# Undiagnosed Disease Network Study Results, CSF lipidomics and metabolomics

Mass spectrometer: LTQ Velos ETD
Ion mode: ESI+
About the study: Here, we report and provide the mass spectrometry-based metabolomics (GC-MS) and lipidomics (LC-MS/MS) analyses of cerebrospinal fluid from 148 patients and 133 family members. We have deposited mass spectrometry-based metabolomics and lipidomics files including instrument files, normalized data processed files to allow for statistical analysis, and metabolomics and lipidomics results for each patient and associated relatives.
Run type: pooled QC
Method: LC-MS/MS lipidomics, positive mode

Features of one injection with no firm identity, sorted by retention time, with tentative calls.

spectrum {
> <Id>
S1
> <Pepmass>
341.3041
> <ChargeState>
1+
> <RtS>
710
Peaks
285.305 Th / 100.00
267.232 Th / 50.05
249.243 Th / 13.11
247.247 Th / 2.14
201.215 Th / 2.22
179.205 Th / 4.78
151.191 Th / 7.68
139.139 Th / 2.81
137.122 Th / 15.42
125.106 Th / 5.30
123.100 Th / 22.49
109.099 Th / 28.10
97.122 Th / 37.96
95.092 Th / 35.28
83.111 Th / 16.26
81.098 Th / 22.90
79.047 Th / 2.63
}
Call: Best ion formula, uncertain: C21H41O3+. A better scan would help confirm this. Some main peaks are unassigned, so the spectrum may be mixed.

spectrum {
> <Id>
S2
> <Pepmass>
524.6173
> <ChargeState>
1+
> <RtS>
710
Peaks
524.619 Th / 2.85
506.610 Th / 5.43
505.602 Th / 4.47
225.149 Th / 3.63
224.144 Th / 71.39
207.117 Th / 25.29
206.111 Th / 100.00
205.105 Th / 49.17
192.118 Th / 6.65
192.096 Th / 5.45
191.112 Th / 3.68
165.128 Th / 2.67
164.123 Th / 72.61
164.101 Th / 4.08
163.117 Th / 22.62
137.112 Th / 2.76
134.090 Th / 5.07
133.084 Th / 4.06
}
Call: Reads as inorganic or metal-containing ion. A better scan would help confirm this.

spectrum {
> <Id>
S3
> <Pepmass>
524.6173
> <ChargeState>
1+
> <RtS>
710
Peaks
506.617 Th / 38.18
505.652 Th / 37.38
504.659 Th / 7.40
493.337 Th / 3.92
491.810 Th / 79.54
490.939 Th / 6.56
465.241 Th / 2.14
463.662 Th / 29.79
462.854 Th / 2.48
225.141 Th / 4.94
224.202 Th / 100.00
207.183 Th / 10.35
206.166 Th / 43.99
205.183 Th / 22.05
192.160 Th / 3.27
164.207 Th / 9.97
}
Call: Reads as inorganic or metal-containing ion. A better scan would help confirm this.

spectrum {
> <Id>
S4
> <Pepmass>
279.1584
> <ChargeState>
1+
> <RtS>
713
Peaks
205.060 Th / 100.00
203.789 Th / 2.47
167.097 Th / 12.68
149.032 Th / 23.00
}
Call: Ion formula C16H23O4+; adduct and structure open. A better scan would help confirm this. Some main peaks are unassigned, so the spectrum may be mixed.

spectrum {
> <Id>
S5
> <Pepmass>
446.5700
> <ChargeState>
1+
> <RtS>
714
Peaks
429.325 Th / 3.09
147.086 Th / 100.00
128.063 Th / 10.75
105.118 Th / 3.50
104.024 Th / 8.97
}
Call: Reads as siloxane background ion. A better scan would help confirm this.

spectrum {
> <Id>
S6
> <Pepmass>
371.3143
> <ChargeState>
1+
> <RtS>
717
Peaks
147.065 Th / 13.06 = C6H11O4+
129.054 Th / 100.00 = C6H9O3+
111.044 Th / 92.24 = C6H7O2+
101.059 Th / 44.04 = C5H9O2+
}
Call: [M+H]+ of C22H42O4; best candidate, uncertain: Di(2-ethylhexyl) adipate, CCCCC(CC)COC(=O)CCCCC(=O)OCC(CC)CCCC. Class: Fatty Acyls. A better scan would help confirm this.
Candidates for C22H42O4 [M+H]+, with the chance of each: Di(2-ethylhexyl) adipate, CCCCC(CC)COC(=O)CCCCC(=O)OCC(CC)CCCC (0.50); Dioctyl adipate, CCCCCCCCOC(=O)CCCCC(=O)OCCCCCCCC (0.08); not listed (0.42)

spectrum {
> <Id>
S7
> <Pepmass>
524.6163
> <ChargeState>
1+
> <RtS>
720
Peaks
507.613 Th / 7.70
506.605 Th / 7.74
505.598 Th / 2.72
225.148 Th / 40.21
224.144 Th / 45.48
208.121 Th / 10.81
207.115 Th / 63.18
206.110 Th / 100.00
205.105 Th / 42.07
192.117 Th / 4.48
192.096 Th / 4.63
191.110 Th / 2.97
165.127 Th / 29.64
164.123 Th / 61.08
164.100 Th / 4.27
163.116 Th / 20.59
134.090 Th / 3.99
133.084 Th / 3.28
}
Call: Reads as inorganic or metal-containing ion. A better scan would help confirm this.

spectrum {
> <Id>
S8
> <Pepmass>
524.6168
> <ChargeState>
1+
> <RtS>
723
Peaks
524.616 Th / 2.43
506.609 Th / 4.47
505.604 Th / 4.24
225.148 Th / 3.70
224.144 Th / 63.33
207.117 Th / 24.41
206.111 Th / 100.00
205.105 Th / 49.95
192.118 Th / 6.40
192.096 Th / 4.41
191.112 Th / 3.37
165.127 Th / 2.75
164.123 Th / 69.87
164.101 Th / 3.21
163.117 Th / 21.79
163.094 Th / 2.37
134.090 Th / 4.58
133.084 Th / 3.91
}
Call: Reads as inorganic or metal-containing ion. A better scan would help confirm this.

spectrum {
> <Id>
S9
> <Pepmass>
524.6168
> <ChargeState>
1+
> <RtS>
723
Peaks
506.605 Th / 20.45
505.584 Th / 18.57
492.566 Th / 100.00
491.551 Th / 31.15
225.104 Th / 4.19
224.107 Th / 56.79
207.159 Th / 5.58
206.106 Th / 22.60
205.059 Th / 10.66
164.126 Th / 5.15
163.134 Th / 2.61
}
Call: Reads as inorganic or metal-containing ion. A better scan would help confirm this.

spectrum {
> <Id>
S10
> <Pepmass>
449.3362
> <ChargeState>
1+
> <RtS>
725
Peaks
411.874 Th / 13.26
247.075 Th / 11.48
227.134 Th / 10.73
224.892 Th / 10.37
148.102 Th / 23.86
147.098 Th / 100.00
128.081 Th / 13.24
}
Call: Best ion formula, uncertain: C26H45N2O4+. A better scan would help confirm this. Some main peaks are unassigned, so the spectrum may be mixed.

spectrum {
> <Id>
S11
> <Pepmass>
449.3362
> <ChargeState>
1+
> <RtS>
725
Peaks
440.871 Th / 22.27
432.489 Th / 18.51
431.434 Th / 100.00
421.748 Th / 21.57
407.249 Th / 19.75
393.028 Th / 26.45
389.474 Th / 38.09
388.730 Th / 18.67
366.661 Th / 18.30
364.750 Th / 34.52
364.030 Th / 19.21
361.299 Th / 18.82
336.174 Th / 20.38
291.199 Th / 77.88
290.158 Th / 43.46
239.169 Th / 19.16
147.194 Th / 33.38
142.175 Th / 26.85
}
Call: Best ion formula, uncertain: C26H45N2O4+. A better scan would help confirm this. Some main peaks are unassigned, so the spectrum may be mixed.

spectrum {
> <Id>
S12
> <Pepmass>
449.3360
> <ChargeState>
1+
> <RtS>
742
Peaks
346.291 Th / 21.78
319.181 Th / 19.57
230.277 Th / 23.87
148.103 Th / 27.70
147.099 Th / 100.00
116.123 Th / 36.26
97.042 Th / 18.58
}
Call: Best ion formula, uncertain: C26H45N2O4+. A better scan would help confirm this. Some main peaks are unassigned, so the spectrum may be mixed.

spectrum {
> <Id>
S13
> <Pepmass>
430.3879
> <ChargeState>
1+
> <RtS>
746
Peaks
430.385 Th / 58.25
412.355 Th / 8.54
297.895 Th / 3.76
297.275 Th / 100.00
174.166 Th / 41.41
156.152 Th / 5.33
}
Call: Ion formula C25H52NO4+; adduct and structure open. A better scan would help confirm this. Some main peaks are unassigned, so the spectrum may be mixed.

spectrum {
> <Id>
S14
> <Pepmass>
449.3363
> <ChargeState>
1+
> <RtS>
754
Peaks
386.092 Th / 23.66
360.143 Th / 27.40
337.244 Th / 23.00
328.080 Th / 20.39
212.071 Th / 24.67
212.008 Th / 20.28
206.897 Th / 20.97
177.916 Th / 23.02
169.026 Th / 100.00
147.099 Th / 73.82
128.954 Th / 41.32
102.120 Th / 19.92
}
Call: Best ion formula, uncertain: C26H45N2O4+. A better scan would help confirm this. Some main peaks are unassigned, so the spectrum may be mixed.

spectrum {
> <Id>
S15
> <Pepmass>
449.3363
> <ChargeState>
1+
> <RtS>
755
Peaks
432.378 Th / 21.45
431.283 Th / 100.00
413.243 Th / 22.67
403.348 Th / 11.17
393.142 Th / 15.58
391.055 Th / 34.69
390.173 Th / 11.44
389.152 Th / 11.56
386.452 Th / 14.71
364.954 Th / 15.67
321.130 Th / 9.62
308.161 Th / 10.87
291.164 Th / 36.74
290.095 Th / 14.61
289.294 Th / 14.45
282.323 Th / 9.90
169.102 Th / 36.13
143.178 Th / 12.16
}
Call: Best ion formula, uncertain: C26H45N2O4+. A better scan would help confirm this. Some main peaks are unassigned, so the spectrum may be mixed.

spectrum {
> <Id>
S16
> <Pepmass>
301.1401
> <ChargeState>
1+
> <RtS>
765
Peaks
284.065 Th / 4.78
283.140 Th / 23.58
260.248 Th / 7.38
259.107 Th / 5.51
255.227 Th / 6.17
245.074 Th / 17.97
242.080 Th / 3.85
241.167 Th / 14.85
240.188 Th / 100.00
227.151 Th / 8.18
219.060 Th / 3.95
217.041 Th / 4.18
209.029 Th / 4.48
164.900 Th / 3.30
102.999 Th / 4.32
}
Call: Best ion formula, uncertain: C16H22NaO4+. A better scan would help confirm this.

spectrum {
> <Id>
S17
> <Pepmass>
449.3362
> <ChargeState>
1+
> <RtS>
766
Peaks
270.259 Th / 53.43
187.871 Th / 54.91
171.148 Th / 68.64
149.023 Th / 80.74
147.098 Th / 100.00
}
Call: Best ion formula, uncertain: C26H45N2O4+. A better scan would help confirm this.

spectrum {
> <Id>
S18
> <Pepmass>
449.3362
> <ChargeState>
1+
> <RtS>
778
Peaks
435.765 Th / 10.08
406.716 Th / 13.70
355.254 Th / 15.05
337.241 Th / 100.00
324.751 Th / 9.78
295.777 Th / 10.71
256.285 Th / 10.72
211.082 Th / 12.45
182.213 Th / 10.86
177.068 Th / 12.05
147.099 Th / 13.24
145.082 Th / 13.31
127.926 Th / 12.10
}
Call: Best ion formula, uncertain: C26H45N2O4+. A better scan would help confirm this.

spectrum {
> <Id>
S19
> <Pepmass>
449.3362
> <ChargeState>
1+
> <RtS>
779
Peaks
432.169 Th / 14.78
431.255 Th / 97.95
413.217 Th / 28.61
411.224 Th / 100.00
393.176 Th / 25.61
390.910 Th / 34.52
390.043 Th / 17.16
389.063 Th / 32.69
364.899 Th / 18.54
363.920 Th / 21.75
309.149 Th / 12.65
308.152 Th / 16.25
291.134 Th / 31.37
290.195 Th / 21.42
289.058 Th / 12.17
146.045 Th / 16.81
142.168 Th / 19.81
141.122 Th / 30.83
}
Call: Best ion formula, uncertain: C26H45N2O4+. A better scan would help confirm this. Some main peaks are unassigned, so the spectrum may be mixed.

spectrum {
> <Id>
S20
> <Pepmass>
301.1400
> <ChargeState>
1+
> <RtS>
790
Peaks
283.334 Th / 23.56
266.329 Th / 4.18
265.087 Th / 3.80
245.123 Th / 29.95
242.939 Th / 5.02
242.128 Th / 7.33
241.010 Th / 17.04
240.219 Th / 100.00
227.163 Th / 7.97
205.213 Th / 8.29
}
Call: Best ion formula, uncertain: C16H22NaO4+. This ion alone may not settle the call.

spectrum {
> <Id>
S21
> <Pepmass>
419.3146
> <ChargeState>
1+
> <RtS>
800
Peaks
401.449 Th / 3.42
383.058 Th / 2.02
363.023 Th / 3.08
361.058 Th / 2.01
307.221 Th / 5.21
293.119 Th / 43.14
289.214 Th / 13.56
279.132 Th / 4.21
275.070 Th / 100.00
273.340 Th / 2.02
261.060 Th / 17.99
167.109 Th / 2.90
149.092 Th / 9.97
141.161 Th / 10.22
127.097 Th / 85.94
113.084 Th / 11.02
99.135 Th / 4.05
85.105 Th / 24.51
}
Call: Ion formula C26H43O4+; adduct and structure open. A better scan would help confirm this. Some main peaks are unassigned, so the spectrum may be mixed.

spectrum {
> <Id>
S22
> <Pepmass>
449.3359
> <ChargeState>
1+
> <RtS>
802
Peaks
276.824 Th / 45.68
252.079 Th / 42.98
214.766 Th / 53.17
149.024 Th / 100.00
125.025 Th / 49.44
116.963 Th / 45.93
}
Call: Best ion formula, uncertain: C26H45N2O4+. A better scan would help confirm this.

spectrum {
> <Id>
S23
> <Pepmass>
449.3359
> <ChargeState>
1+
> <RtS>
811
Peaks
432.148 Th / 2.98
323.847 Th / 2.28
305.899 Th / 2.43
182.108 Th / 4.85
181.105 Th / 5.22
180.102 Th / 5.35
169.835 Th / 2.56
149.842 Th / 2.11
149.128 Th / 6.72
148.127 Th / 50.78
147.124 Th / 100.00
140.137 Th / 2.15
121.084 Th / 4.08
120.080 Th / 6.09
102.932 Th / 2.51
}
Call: Best ion formula, uncertain: C26H45N2O4+. A better scan would help confirm this. Some main peaks are unassigned, so the spectrum may be mixed.

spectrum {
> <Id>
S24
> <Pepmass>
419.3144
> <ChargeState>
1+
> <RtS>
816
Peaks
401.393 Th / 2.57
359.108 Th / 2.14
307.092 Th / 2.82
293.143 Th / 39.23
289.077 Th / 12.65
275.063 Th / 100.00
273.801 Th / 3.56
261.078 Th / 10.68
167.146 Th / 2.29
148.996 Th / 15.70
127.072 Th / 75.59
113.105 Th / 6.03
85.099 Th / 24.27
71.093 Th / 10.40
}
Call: Best ion formula, uncertain: C26H43O4+. A better scan would help confirm this. Some main peaks are unassigned, so the spectrum may be mixed.

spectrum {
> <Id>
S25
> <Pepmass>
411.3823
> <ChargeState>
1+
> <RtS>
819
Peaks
297.278 Th / 3.41
154.123 Th / 6.43
145.080 Th / 12.51
144.077 Th / 100.00
109.101 Th / 46.31 = C8H13+
}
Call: Best ion formula, uncertain: C26H51O3+.
